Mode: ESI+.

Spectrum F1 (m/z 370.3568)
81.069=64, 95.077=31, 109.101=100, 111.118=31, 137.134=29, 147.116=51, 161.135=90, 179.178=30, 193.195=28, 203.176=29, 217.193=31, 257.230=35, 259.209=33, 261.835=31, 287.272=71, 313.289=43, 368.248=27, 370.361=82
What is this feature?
By mass alone: 147.116 C11H15+, 111.118 C8H15+. It comes off at 349 s.

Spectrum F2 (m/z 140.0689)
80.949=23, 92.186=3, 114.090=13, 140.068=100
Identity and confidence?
The ion is C5H11NNaO2+. This ion alone may not settle the call. It comes off at 15 s.

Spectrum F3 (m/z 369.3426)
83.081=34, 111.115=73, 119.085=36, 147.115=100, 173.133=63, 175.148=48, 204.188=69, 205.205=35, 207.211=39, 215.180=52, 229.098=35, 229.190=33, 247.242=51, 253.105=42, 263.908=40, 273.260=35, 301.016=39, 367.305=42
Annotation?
By mass alone: 111.115 C8H15+. It comes off at 359 s.

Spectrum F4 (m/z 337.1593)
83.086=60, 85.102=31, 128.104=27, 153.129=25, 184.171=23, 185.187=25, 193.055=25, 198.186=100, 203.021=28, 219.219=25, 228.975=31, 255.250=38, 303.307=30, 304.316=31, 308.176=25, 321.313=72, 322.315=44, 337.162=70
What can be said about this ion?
By mass alone: 85.102 C6H13+, 83.086 C6H11+. It comes off at 371 s.

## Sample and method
Organism or sample type: Homo sapiens
Acquired on: maXis
Title: DrugMetabolism
